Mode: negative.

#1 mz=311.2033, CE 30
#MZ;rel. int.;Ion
149.0972;100;C10H13O-
183.0101;35;
-> Likely formula C21H28O2 ([M-H]-, ion C21H27O2-). Elutes at 561 s.
Candidates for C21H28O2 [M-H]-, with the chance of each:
- 0.10 2-[(3,5-diethyl-2-hydroxyphenyl)methyl]-4,6-diethylphenol, CCc1cc(CC)c(O)c(Cc2cc(CC)cc(CC)c2O)c1
- 0.07 Cc1cc(Cc2cc(C)c(C(C)C)cc2O)c(O)cc1C(C)C
- 0.06 2-tert-butyl-6-[(3-tert-butyl-2-hydroxyphenyl)methyl]phenol, CC(C)(C)c1cccc(Cc2cccc(C(C)(C)C)c2O)c1O
- 0.06 4-tert-butyl-2-[(5-tert-butyl-2-hydroxyphenyl)methyl]phenol, CC(C)(C)c1ccc(O)c(Cc2cc(C(C)(C)C)ccc2O)c1
- 0.71 not listed

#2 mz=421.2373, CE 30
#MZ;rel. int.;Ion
185.0227;100;C4H10O6P-
230.1165;37;
-> Likely formula C20H39O7P ([M-H]-, ion C20H38O7P-). This scan alone may not settle the call. Elutes at 554 s.
Candidates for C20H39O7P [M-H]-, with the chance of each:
- 0.14 CCCCCCC=CCCCCCCCC(=O)OCC(O)COP(=O)(O)OC (in silico)
- 0.86 not listed

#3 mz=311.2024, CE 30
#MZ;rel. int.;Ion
149.0960;100;C10H13O-
183.0116;35;
-> Likely formula C21H28O2 ([M-H]-, ion C21H27O2-). Class: Benzene and substituted derivatives. This scan alone may not settle the call. Elutes at 549 s.

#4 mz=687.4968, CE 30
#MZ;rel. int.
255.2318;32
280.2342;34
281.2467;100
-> Composition C38H72O8P-; not identified further. This scan alone may not settle the call. Elutes at 574 s.

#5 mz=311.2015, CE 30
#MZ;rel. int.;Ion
149.0965;100;C10H13O-
183.0126;28;
-> Likely formula C21H28O2 ([M-H]-, ion C21H27O2-). Class: Benzene and substituted derivatives. Elutes at 573 s.
Candidates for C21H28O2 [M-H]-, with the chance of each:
- 0.10 2-[(3,5-diethyl-2-hydroxyphenyl)methyl]-4,6-diethylphenol, CCc1cc(CC)c(O)c(Cc2cc(CC)cc(CC)c2O)c1
- 0.07 Cc1cc(Cc2cc(C)c(C(C)C)cc2O)c(O)cc1C(C)C
- 0.06 2-tert-butyl-6-[(3-tert-butyl-2-hydroxyphenyl)methyl]phenol, CC(C)(C)c1cccc(Cc2cccc(C(C)(C)C)c2O)c1O
- 0.06 4-tert-butyl-2-[(5-tert-butyl-2-hydroxyphenyl)methyl]phenol, CC(C)(C)c1ccc(O)c(Cc2cc(C(C)(C)C)ccc2O)c1
- 0.71 not listed

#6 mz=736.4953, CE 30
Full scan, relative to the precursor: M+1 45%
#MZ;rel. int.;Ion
277.2177;89;C18H29O2-
279.2338;68;C18H31O2-
736.4948;100;C41H71NO8P- (precursor)
-> Likely formula C41H72NO8P ([M-H]-, ion C41H71NO8P-). Class: Glycerophospholipids. Elutes at 541 s.

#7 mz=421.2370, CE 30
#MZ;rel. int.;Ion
110.9856;64;CH4O4P-
167.0104;47;C4H8O5P-
185.0220;100;C4H10O6P-
-> Likely formula C20H39O7P ([M-H]-, ion C20H38O7P-). Class: Glycerophospholipids. Elutes at 566 s.
Candidates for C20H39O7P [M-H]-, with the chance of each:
- 0.16 CCCCCCC=CCCCCCCCC(=O)OCC(O)COP(=O)(O)OC (in silico)
- 0.84 not listed

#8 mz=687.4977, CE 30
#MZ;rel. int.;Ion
255.2324;54;C16H31O2-
281.2483;100;C18H33O2-
311.7464;17;
-> Likely CCCCCCCCC=CCCCCCCCC(=O)OC(COC(=O)CCCCCCCCCCCCCCC)COP(=O)(O)OC or a close isomer (C38H73O8P, [M-H]-). Class: Glycerophospholipids. Elutes at 558 s.
Candidates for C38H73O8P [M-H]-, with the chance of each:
- 0.43 CCCCCCCCC=CCCCCCCCC(=O)OC(COC(=O)CCCCCCCCCCCCCCC)COP(=O)(O)OC
- 0.22 CCCCCCC=CCCCCCCCCCC(=O)OC(COC(=O)CCCCCCCCCCCCCCC)COP(=O)(O)OC
- 0.35 not listed

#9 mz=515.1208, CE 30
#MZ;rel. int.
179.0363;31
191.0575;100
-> Composition C25H23O12-; not identified further. This scan alone may not settle the call. Elutes at 563 s.

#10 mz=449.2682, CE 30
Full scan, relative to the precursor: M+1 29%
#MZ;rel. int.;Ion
185.0213;16;C4H10O6P-
281.2490;100;C18H33O2-
-> Likely formula C22H43O7P ([M-H]-, ion C22H42O7P-). Elutes at 551 s.
Candidates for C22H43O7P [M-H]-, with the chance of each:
- 0.47 CCCCCCCCC=CCCCCCCCC(=O)OCC(O)COP(=O)(O)OC
- 0.17 CCCCCCCCC=CCCCCCCCC(=O)OC(CO)COP(=O)(O)OC
- 0.04 (2-methoxy-3-phosphonooxypropyl) (Z)-octadec-9-enoate, CCCCCCCCC=CCCCCCCCC(=O)OCC(COP(=O)(O)O)OC
- 0.32 not listed

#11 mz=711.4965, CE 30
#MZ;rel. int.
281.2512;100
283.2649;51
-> Composition C40H72O8P-; not identified further. This scan alone may not settle the call. Elutes at 567 s.

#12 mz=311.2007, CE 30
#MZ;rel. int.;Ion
149.0967;100;C10H13O-
183.0121;47;
-> Likely formula C21H28O2 ([M-H]-, ion C21H27O2-). Class: Benzene and substituted derivatives. Elutes at 551 s.
Candidates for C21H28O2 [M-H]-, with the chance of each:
- 0.10 2-[(3,5-diethyl-2-hydroxyphenyl)methyl]-4,6-diethylphenol, CCc1cc(CC)c(O)c(Cc2cc(CC)cc(CC)c2O)c1
- 0.07 Cc1cc(Cc2cc(C)c(C(C)C)cc2O)c(O)cc1C(C)C
- 0.06 2-tert-butyl-6-[(3-tert-butyl-2-hydroxyphenyl)methyl]phenol, CC(C)(C)c1cccc(Cc2cccc(C(C)(C)C)c2O)c1O
- 0.06 4-tert-butyl-2-[(5-tert-butyl-2-hydroxyphenyl)methyl]phenol, CC(C)(C)c1ccc(O)c(Cc2cc(C(C)(C)C)ccc2O)c1
- 0.71 not listed

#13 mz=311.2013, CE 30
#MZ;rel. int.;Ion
149.0964;100;C10H13O-
183.0135;36;
-> Likely formula C21H28O2 ([M-H]-, ion C21H27O2-). Class: Benzene and substituted derivatives. Elutes at 562 s.
Candidates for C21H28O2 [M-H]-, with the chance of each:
- 0.10 2-[(3,5-diethyl-2-hydroxyphenyl)methyl]-4,6-diethylphenol, CCc1cc(CC)c(O)c(Cc2cc(CC)cc(CC)c2O)c1
- 0.07 Cc1cc(Cc2cc(C)c(C(C)C)cc2O)c(O)cc1C(C)C
- 0.06 2-tert-butyl-6-[(3-tert-butyl-2-hydroxyphenyl)methyl]phenol, CC(C)(C)c1cccc(Cc2cccc(C(C)(C)C)c2O)c1O
- 0.06 4-tert-butyl-2-[(5-tert-butyl-2-hydroxyphenyl)methyl]phenol, CC(C)(C)c1ccc(O)c(Cc2cc(C(C)(C)C)ccc2O)c1
- 0.71 not listed

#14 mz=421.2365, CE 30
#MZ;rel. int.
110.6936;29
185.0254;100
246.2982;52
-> Composition C20H38O7P-; not identified further. This scan alone may not settle the call. Elutes at 543 s.

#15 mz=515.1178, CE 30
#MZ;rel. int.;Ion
179.0346;79;C9H7O4-
191.0566;100;C7H11O6-
279.2365;50;
-> Isochlorogenic acid A, O=C(C=Cc1ccc(O)c(O)c1)OC1CC(O)(C(=O)O)CC(OC(=O)C=Cc2ccc(O)c(O)c2)C1O or a close isomer (C25H24O12, [M-H]-). Elutes at 571 s.
Candidates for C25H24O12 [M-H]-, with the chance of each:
- 0.19 Isochlorogenic acid A, O=C(C=Cc1ccc(O)c(O)c1)OC1CC(O)(C(=O)O)CC(OC(=O)C=Cc2ccc(O)c(O)c2)C1O
- 0.19 Cynarin, O=C(C=Cc1ccc(O)c(O)c1)OC1CC(OC(=O)C=Cc2ccc(O)c(O)c2)(C(=O)O)CC(O)C1O
- 0.13 3,4-di-O-caffeoylquinic acid, O=C(C=Cc1ccc(O)c(O)c1)OC1CC(O)(C(=O)O)CC(O)C1OC(=O)C=Cc1ccc(O)c(O)c1
- 0.06 O=C(C=Cc1ccc(O)c(O)c1)OC1CC(OC(=O)C=Cc2ccc(O)c(O)c2)C(O)C(O)(C(=O)O)C1
- 0.05 1,4-Dicaffeoylquinic acid, O=C(C=Cc1ccc(O)c(O)c1)OC1C(O)CC(OC(=O)C=Cc2ccc(O)c(O)c2)(C(=O)O)CC1O
- 0.38 not listed

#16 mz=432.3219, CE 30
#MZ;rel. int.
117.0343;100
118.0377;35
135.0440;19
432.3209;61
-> Likely formula C27H44O4 ([M-H]-, ion C27H43O4-). What was isolated is the M+1 isotope of that ion. Elutes at 546 s.

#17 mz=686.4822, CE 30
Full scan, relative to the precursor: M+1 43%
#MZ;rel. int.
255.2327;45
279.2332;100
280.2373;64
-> Likely CCCCCC=CCC=CCCCCCCCC(=O)OC(COC(=O)CCCCCCCCCCCCCCC)COP(=O)(O)OC or a close isomer (C38H71O8P, [M-H]-). Class: Glycerophospholipids. What was isolated is the M+1 isotope of that ion. Elutes at 548 s.

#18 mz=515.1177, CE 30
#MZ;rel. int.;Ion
179.0350;87;C9H7O4-
191.0557;100;C7H11O6-
-> Isochlorogenic acid A, O=C(C=Cc1ccc(O)c(O)c1)OC1CC(O)(C(=O)O)CC(OC(=O)C=Cc2ccc(O)c(O)c2)C1O or a close isomer (C25H24O12, [M-H]-). Elutes at 560 s.
Candidates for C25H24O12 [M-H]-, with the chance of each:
- 0.32 Isochlorogenic acid A, O=C(C=Cc1ccc(O)c(O)c1)OC1CC(O)(C(=O)O)CC(OC(=O)C=Cc2ccc(O)c(O)c2)C1O
- 0.25 Cynarin, O=C(C=Cc1ccc(O)c(O)c1)OC1CC(OC(=O)C=Cc2ccc(O)c(O)c2)(C(=O)O)CC(O)C1O
- 0.19 3,4-di-O-caffeoylquinic acid, O=C(C=Cc1ccc(O)c(O)c1)OC1CC(O)(C(=O)O)CC(O)C1OC(=O)C=Cc1ccc(O)c(O)c1
- 0.05 O=C(C=Cc1ccc(O)c(O)c1)OC1CC(OC(=O)C=Cc2ccc(O)c(O)c2)C(O)C(O)(C(=O)O)C1
- 0.05 1,4-Dicaffeoylquinic acid, O=C(C=Cc1ccc(O)c(O)c1)OC1C(O)CC(OC(=O)C=Cc2ccc(O)c(O)c2)(C(=O)O)CC1O
- 0.14 not listed

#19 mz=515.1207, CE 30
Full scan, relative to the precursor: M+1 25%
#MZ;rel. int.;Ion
173.0471;29;
179.0334;30;
191.0560;100;C7H11O6-
279.2330;13;
-> Likely Isochlorogenic acid A, O=C(C=Cc1ccc(O)c(O)c1)OC1CC(O)(C(=O)O)CC(OC(=O)C=Cc2ccc(O)c(O)c2)C1O or a close isomer (C25H24O12, [M-H]-). This scan alone may not settle the call. Elutes at 574 s.
Candidates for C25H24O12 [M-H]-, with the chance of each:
- 0.25 3,4-di-O-caffeoylquinic acid, O=C(C=Cc1ccc(O)c(O)c1)OC1CC(O)(C(=O)O)CC(O)C1OC(=O)C=Cc1ccc(O)c(O)c1
- 0.20 Isochlorogenic acid A, O=C(C=Cc1ccc(O)c(O)c1)OC1CC(O)(C(=O)O)CC(OC(=O)C=Cc2ccc(O)c(O)c2)C1O
- 0.08 Cynarin, O=C(C=Cc1ccc(O)c(O)c1)OC1CC(OC(=O)C=Cc2ccc(O)c(O)c2)(C(=O)O)CC(O)C1O
- 0.08 O=C(C=Cc1ccc(O)c(O)c1)OC1CC(OC(=O)C=Cc2ccc(O)c(O)c2)C(O)C(O)(C(=O)O)C1
- 0.07 C=C(C(=O)OC1CC(O)(C(=O)O)CC(O)C1OC(=O)C(=C)c1ccc(O)c(O)c1)c1ccc(O)c(O)c1
- 0.32 not listed

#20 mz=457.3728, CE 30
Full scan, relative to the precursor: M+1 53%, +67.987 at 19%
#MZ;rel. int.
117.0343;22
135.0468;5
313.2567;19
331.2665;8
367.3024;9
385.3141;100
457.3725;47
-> Ranked ion formulas (unconfirmed): C27H53O3S-, score 0.46. Elutes at 558 s.

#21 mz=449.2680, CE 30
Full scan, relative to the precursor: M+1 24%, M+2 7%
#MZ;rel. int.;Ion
167.0117;5;C4H8O5P-
185.0222;4;
281.2484;100;C18H33O2-
-> Likely formula C22H43O7P ([M-H]-, ion C22H42O7P-). Class: Glycerophospholipids. Elutes at 540 s.
Candidates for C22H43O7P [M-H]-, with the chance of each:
- 0.47 CCCCCCCCC=CCCCCCCCC(=O)OCC(O)COP(=O)(O)OC
- 0.17 CCCCCCCCC=CCCCCCCCC(=O)OC(CO)COP(=O)(O)OC
- 0.04 (2-methoxy-3-phosphonooxypropyl) (Z)-octadec-9-enoate, CCCCCCCCC=CCCCCCCCC(=O)OCC(COP(=O)(O)O)OC
- 0.32 not listed

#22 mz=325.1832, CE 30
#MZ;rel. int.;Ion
149.0960;28;C10H13O-
183.0116;99;C8H7O3S-
325.1849;100;C18H29O3S- (precursor)
-> Tentatively Dodecylbenzenesulfonic acid, CCCCCCCCCCCCc1ccc(S(=O)(=O)O)cc1 or a related isomer (C18H30O3S, [M-H]-). Class: Benzene and substituted derivatives. This scan alone may not settle the call. Elutes at 541 s.
Candidates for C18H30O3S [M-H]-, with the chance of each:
- 0.39 Dodecylbenzenesulfonic acid, CCCCCCCCCCCCc1ccc(S(=O)(=O)O)cc1
- 0.07 4-dodecan-3-ylbenzenesulfonic acid, CCCCCCCCCC(CC)c1ccc(S(=O)(=O)O)cc1
- 0.05 2-dodecylbenzenesulfonic acid, CCCCCCCCCCCCc1ccccc1S(=O)(=O)O
- 0.05 4-(4,6,8-trimethylnonan-2-yl)benzenesulfonic acid, CC(C)CC(C)CC(C)CC(C)c1ccc(S(=O)(=O)O)cc1
- 0.44 not listed

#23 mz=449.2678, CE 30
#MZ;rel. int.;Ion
185.0223;99;C4H10O6P-
185.5383;15;
281.2476;100;C18H33O2-
-> Likely formula C22H43O7P ([M-H]-, ion C22H42O7P-). This scan alone may not settle the call. Elutes at 561 s.
Candidates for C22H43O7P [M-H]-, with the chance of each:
- 0.43 CCCCCCCCC=CCCCCCCCC(=O)OCC(O)COP(=O)(O)OC
- 0.15 CCCCCCCCC=CCCCCCCCC(=O)OC(CO)COP(=O)(O)OC
- 0.04 (2-methoxy-3-phosphonooxypropyl) (Z)-octadec-9-enoate, CCCCCCCCC=CCCCCCCCC(=O)OCC(COP(=O)(O)O)OC
- 0.38 not listed

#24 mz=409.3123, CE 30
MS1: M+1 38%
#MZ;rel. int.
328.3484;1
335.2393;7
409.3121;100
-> Composition C28H41O2-; not identified further. This scan alone may not settle the call. Elutes at 539 s.

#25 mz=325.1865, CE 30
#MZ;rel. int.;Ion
183.0116;100;C8H7O3S-
184.0183;28;
325.1827;84;C18H29O3S- (precursor)
-> Tentatively 4-dodecan-4-ylbenzenesulfonic acid, CCCCCCCCC(CCC)c1ccc(S(=O)(=O)O)cc1 or a related isomer (C18H30O3S, [M-H]-). Class: Benzene and substituted derivatives. Elutes at 552 s.
Candidates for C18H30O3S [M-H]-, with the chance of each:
- 0.18 4-dodecan-2-ylbenzenesulfonic acid, CCCCCCCCCCC(C)c1ccc(S(=O)(=O)O)cc1
- 0.12 4-dodecan-3-ylbenzenesulfonic acid, CCCCCCCCCC(CC)c1ccc(S(=O)(=O)O)cc1
- 0.05 4-dodecan-4-ylbenzenesulfonic acid, CCCCCCCCC(CCC)c1ccc(S(=O)(=O)O)cc1
- 0.03 4-dodecan-5-ylbenzenesulfonic acid, CCCCCCCC(CCCC)c1ccc(S(=O)(=O)O)cc1
- 0.62 not listed

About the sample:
Organism or sample type: Ipomoea batatas
Instrument: Shimadzu LCMS-9030
Strain: Jane
Material: leaves
Extract: 80% methanol
Method: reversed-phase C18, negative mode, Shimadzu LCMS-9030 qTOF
Sample metadata: number: 2
Dataset: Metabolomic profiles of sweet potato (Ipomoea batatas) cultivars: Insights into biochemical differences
